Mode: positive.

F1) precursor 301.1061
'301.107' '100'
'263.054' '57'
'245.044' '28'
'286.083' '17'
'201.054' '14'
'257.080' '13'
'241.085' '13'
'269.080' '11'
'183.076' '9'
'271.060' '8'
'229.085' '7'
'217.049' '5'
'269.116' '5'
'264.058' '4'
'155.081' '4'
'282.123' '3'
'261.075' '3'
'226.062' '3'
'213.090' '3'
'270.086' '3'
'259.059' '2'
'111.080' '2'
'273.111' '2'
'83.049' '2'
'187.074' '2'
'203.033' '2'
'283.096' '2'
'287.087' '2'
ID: Likely formula C17H16O5 ([M+H]+, ion C17H17O5+). It comes off at 347 s.
Peak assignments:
  m/z 111.080 C7H11O+
  m/z 201.054 C12H9O3+
  m/z 213.090 C14H13O2+
  m/z 217.049 C12H9O4+
  m/z 229.085 C14H13O3+
  m/z 241.085 C15H13O3+
  m/z 245.044 C13H9O5+
  m/z 257.080 C15H13O4+
  m/z 259.059 C14H11O5+
  m/z 261.075 C14H13O5+
  m/z 269.080 C16H13O4+
  m/z 271.060 C15H11O5+
  m/z 273.111 C16H17O4+
  m/z 286.083 C16H14O5+•
  m/z 301.107 C17H17O5+ precursor

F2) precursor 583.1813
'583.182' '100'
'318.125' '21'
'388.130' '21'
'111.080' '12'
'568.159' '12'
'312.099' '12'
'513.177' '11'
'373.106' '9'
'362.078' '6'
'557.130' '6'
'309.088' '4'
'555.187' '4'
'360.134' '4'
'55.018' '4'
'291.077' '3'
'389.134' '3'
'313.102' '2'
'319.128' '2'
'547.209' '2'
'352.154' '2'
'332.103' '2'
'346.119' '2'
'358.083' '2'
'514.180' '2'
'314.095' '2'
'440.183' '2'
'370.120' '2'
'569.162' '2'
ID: Mass differences fit CO to 555.187. Low-mass fragments fit 111.080 C7H11O+, 55.018 C3H3O+. It comes off at 349 s.

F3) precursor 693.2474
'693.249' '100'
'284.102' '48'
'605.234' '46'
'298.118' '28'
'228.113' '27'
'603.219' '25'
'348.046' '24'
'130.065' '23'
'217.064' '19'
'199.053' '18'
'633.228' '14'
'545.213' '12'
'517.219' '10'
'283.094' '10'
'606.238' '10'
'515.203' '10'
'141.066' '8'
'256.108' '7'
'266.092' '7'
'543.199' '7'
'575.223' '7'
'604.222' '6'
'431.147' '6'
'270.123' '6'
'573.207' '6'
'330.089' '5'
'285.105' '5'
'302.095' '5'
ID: Best ion formula, uncertain: C35H42NaO13+. This ion alone may not settle the call. It comes off at 355 s.
Peak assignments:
  m/z 217.064 C16H9O+
  m/z 228.113 C13H17NaO2+•
  m/z 256.108 C14H17NaO3+•
  m/z 266.092 C15H15NaO3+•
  m/z 270.123 C15H19NaO3+•
  m/z 283.094 C15H16NaO4+
  m/z 284.102 C15H17NaO4+•
  m/z 298.118 C16H19NaO4+•
  m/z 330.089 C21H14O4+•
  m/z 515.203 C29H32NaO7+
  m/z 517.219 C29H34NaO7+
  m/z 545.213 C30H34NaO8+
  m/z 573.207 C31H34NaO9+
  m/z 575.223 C31H36NaO9+
  m/z 633.228 C33H38NaO11+
  m/z 693.249 C35H42NaO13+ precursor

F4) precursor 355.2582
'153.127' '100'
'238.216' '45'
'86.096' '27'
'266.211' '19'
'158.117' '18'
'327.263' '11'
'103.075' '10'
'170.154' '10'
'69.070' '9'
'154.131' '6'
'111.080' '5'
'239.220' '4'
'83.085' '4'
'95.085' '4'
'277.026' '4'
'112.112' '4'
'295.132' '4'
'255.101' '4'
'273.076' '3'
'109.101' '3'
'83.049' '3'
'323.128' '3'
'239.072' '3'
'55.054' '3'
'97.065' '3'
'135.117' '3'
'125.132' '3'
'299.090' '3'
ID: Likely formula C19H34N2O4 ([M+H]+, ion C19H35N2O4+). It comes off at 357 s.
Peak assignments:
  m/z 69.070 C5H9+
  m/z 83.085 C6H11+
  m/z 86.096 C5H12N+
  m/z 95.085 C7H11+
  m/z 103.075 C5H11O2+
  m/z 111.080 C7H11O+
  m/z 153.127 C10H17O+
  m/z 158.117 C8H16NO2+
  m/z 170.154 C10H20NO+
  m/z 238.216 C15H28NO+
  m/z 266.211 C16H28NO2+
  m/z 327.263 C18H35N2O3+

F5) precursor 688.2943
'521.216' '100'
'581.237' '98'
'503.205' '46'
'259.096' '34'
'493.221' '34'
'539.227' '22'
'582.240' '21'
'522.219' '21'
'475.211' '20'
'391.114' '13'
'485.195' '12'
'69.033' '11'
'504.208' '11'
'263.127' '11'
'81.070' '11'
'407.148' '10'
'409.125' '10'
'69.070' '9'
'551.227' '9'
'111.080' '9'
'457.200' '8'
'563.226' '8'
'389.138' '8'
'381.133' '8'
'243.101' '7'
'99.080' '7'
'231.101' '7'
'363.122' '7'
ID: Low-mass fragments fit 111.080 C7H11O+, 99.080 C6H11O+, 81.070 C6H9+, 69.070 C5H9+, 69.033 C4H5O+. It comes off at 359 s.

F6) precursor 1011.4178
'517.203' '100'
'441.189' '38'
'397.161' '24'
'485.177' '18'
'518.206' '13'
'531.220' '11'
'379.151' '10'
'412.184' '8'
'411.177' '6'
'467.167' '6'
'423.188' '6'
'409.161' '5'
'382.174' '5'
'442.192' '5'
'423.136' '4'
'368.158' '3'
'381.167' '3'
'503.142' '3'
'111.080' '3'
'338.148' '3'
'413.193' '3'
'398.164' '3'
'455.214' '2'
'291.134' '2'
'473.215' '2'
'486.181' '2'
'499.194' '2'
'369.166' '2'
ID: Best ion formula, uncertain: C50H68NaO20+. It comes off at 360 s.
Peak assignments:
  m/z 379.151 C21H24NaO5+
  m/z 397.161 C21H26NaO6+
  m/z 409.161 C22H26NaO6+
  m/z 411.177 C22H28NaO6+
  m/z 467.167 C24H28NaO8+
  m/z 485.177 C24H30NaO9+
  m/z 517.203 C25H34NaO10+

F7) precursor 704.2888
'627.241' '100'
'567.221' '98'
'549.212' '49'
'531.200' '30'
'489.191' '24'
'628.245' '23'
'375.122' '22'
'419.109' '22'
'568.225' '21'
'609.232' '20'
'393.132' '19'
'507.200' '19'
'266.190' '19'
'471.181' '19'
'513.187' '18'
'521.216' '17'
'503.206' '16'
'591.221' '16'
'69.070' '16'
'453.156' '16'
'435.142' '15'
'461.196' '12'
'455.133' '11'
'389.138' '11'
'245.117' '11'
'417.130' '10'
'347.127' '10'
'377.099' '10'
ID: Low-mass fragments fit 69.070 C5H9+. It comes off at 362 s.

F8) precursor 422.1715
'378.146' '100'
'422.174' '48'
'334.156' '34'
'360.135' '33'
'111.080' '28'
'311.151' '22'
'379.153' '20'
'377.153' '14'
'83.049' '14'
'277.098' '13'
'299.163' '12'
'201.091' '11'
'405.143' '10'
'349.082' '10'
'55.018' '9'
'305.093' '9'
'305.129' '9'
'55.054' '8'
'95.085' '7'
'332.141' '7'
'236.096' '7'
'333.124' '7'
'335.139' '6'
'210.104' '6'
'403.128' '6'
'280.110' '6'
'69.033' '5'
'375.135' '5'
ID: Ranked ion formulas (unconfirmed): C21H29NO6P+ (score 0.76, explains 91%); C23H24N3O5+ (score 0.13, explains 87%). Under C21H29NO6P+: peaks explained: 378.146 C19H25NO5P+, 375.135 C20H24O5P+, 360.135 C19H23NO4P+, 349.082 C17H18O6P+, 335.139 C18H24O4P+, 334.156 C18H25NO3P+, 333.124 C18H22O4P+, 332.141 C18H23NO3P+, 305.129 C17H22O3P+, 305.093 C16H18O4P+, 299.163 C19H23O3+, 280.110 C14H19NO3P+, 277.098 C15H18O3P+, 201.091 C13H13O2+, 111.080 C7H11O+, 95.085 C7H11+, 83.049 C5H7O+, 69.033 C4H5O+, 55.054 C4H7+, 55.018 C3H3O+. It comes off at 362 s.

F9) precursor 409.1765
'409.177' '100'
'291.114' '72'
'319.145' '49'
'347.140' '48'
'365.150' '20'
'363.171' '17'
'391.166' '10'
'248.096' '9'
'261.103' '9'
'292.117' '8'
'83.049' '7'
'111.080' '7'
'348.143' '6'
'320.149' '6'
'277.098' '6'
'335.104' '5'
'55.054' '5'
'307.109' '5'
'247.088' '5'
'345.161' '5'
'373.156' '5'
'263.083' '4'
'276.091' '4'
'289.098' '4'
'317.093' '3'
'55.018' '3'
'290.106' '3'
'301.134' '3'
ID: Tentatively CCC(C)C=CC1=CC2=C(Cl)C(=O)C(C)(O)C(CC(=O)C(C)C(C)O)C2=CO1 or a related isomer (C22H29ClO5, [M+H]+). It comes off at 362 s.
Peak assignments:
  m/z 55.018 C3H3O+
  m/z 55.054 C4H7+
  m/z 83.049 C5H7O+
  m/z 111.080 C7H11O+
  m/z 247.088 C15H16ClO+
  m/z 248.096 C15H17ClO+•
  m/z 261.103 C16H18ClO+
  m/z 263.083 C15H16ClO2+
  m/z 277.098 C16H18ClO2+
  m/z 289.098 C17H18ClO2+
  m/z 291.114 C17H20ClO2+
  m/z 307.109 C17H20ClO3+
  m/z 319.145 C19H24ClO2+
  m/z 335.104 C18H20ClO4+
  m/z 345.161 C21H26ClO2+
  m/z 347.140 C20H24ClO3+
  m/z 363.171 C21H28ClO3+
  m/z 365.150 C20H26ClO4+
  m/z 373.156 C22H26ClO3+
  m/z 391.166 C22H28ClO4+
  m/z 409.177 C22H30ClO5+ precursor
Structure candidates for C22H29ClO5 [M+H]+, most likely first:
  CCC(C)C=CC1=CC2=C(Cl)C(=O)C(C)(O)C(CC(=O)C(C)C(C)O)C2=CO1 (0.12)
  other (0.88)

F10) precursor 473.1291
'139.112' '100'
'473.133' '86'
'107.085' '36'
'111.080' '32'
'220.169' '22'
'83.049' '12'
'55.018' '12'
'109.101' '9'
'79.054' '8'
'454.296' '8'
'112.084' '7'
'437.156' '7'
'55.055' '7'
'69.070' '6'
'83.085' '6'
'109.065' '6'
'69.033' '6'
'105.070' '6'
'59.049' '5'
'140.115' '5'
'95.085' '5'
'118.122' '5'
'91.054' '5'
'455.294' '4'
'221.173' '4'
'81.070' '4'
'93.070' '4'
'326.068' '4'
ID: Low-mass fragments fit 139.112 C9H15O+, 111.080 C7H11O+, 109.101 C8H13+, 109.065 C7H9O+, 107.085 C8H11+, 105.070 C8H9+, 83.085 C6H11+, 83.049 C5H7O+, 79.054 C6H7+, 69.070 C5H9+, 69.033 C4H5O+, 59.049 C3H7O+, 55.055 C4H7+, 55.018 C3H3O+. It comes off at 363 s.

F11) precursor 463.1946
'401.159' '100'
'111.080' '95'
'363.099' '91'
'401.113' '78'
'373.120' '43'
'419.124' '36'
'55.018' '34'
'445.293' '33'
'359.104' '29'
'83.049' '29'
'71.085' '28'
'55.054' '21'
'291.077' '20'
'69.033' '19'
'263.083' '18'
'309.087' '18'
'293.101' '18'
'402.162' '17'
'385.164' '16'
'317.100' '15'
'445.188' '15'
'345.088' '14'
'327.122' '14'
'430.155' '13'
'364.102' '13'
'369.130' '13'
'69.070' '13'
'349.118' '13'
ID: Best ion formula, uncertain: C24H31O9+. This ion alone may not settle the call. It comes off at 363 s.

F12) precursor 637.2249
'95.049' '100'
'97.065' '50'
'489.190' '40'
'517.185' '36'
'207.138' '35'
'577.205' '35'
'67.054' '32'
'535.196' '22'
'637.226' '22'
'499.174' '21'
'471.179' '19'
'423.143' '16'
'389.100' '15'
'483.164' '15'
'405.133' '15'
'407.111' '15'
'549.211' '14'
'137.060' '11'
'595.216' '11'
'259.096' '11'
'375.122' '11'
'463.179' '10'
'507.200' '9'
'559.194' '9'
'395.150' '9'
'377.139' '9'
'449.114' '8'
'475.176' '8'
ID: Mass differences fit C2H2O to 595.216, C2H4O2 to 577.205. Low-mass fragments fit 97.065 C6H9O+, 95.049 C6H7O+, 67.054 C5H7+. Ranked ion formulas (unconfirmed): C34H37O12+ (score 0.24, explains 100%). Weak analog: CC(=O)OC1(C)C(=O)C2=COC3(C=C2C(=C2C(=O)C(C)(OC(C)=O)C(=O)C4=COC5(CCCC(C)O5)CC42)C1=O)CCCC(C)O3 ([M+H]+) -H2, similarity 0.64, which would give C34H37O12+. It comes off at 364 s.

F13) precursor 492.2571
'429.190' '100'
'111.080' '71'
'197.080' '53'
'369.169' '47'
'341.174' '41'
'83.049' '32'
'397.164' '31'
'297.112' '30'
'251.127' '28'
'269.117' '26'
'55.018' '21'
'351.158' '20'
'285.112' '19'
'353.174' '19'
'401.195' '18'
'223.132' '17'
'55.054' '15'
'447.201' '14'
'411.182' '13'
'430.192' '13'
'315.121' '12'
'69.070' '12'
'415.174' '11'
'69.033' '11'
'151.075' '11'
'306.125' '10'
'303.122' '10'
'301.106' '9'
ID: Best ion formula, uncertain: C26H38NO8+. It comes off at 364 s.
Peak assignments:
  m/z 55.018 C3H3O+
  m/z 55.054 C4H7+
  m/z 69.033 C4H5O+
  m/z 69.070 C5H9+
  m/z 83.049 C5H7O+
  m/z 111.080 C7H11O+
  m/z 151.075 C9H11O2+
  m/z 197.080 C10H13O4+
  m/z 223.132 C13H19O3+
  m/z 251.127 C14H19O4+
  m/z 269.117 C17H17O3+
  m/z 285.112 C17H17O4+
  m/z 301.106 C17H17O5+
  m/z 303.122 C17H19O5+
  m/z 315.121 C18H19O5+
  m/z 341.174 C21H25O4+
  m/z 397.164 C23H25O6+
  m/z 401.195 C23H29O6+
  m/z 415.174 C23H27O7+
  m/z 429.190 C24H29O7+
  m/z 447.201 C24H31O8+

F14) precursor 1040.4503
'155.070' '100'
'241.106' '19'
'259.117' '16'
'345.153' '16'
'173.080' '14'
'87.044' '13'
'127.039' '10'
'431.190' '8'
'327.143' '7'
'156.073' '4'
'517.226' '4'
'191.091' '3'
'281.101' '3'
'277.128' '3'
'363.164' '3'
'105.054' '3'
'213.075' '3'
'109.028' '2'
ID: Low-mass fragments fit 155.070 C8H11O3+, 127.039 C6H7O3+, 87.044 C4H7O2+. It comes off at 366 s.

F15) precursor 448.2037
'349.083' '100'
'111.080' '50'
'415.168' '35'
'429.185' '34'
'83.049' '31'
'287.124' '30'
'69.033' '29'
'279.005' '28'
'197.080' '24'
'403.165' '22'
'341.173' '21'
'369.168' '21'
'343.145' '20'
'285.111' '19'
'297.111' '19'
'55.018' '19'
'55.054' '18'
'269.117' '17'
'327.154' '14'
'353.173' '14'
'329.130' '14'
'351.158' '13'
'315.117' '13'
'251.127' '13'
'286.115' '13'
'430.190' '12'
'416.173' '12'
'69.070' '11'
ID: Low-mass fragments fit 111.080 C7H11O+, 83.049 C5H7O+, 69.070 C5H9+, 69.033 C4H5O+, 55.054 C4H7+, 55.018 C3H3O+. It comes off at 366 s.

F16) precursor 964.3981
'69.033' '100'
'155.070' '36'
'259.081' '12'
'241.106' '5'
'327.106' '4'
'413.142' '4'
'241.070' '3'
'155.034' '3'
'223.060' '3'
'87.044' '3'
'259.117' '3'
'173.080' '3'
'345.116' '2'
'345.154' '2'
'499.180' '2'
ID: Best ion formula, uncertain: C41H67NNaO23+. This ion alone may not settle the call. It comes off at 366 s.
Peak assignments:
  m/z 69.033 C4H5O+
  m/z 155.070 C8H11O3+
  m/z 241.106 C12H17O5+
  m/z 259.081 C11H15O7+
  m/z 327.106 C15H19O8+

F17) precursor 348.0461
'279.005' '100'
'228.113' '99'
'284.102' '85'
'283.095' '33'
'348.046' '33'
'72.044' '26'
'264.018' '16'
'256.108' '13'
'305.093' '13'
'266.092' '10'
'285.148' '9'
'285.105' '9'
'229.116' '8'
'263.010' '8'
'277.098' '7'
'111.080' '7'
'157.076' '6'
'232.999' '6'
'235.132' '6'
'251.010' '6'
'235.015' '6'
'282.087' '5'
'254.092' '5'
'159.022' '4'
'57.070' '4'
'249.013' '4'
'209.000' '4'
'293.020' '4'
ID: Best ion formula, uncertain: C15H14N3O3S2+. It comes off at 367 s.
Peak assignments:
  m/z 72.044 C3H6NO+
  m/z 157.076 C10H9N2+
  m/z 228.113 C13H14N3O+
  m/z 254.092 C14H12N3O2+
  m/z 256.108 C14H14N3O2+
  m/z 266.092 C15H12N3O2+
  m/z 282.087 C15H12N3O3+
  m/z 283.095 C15H13N3O3+•
  m/z 284.102 C15H14N3O3+
  m/z 348.046 C15H14N3O3S2+ precursor

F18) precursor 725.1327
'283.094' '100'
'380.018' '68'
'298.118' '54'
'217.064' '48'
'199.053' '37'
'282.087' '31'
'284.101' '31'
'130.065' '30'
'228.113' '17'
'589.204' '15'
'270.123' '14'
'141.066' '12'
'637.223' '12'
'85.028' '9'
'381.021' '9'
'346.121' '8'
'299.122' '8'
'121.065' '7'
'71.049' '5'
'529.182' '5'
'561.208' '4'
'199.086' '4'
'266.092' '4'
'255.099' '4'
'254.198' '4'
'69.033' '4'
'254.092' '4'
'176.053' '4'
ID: Low-mass fragments fit 141.066 C6H9N2O2+, 130.065 C9H8N+, 121.065 C8H9O+, 85.028 C4H5O2+, 71.049 C4H7O+. Commonly read as 130.065 (indole methylene), though other structures fit. It comes off at 368 s.

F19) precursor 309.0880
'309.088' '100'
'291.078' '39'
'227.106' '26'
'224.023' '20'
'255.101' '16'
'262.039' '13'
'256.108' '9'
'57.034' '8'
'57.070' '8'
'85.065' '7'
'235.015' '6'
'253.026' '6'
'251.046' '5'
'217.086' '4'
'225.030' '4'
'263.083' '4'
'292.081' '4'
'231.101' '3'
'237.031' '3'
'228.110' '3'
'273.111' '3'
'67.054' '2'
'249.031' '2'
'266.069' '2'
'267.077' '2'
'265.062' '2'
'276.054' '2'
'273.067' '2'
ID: Best ion formula, uncertain: C16H18ClO4+. It comes off at 368 s.
Peak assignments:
  m/z 57.034 C3H5O+
  m/z 57.070 C4H9+
  m/z 67.054 C5H7+
  m/z 85.065 C5H9O+
  m/z 217.086 C13H13O3+
  m/z 224.023 C11H9ClO3+•
  m/z 225.030 C11H10ClO3+
  m/z 227.106 C15H15O2+
  m/z 231.101 C14H15O3+
  m/z 235.015 C12H8ClO3+
  m/z 237.031 C12H10ClO3+
  m/z 249.031 C13H10ClO3+
  m/z 251.046 C13H12ClO3+
  m/z 253.026 C12H10ClO4+
  m/z 255.101 C16H15O3+
  m/z 256.108 C16H16O3+•
  m/z 262.039 C14H11ClO3+•
  m/z 263.083 C15H16ClO2+
  m/z 265.062 C14H14ClO3+
  m/z 267.077 C14H16ClO3+
  m/z 273.067 C16H14ClO2+
  m/z 273.111 C16H17O4+
  m/z 291.078 C16H16ClO3+
  m/z 309.088 C16H18ClO4+ precursor

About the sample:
Sample origin: Alternaria
Instrument: Q Exactive
Sample: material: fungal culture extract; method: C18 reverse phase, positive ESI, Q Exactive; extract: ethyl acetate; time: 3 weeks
Title: Chemical and Genetic Fungal Diversity
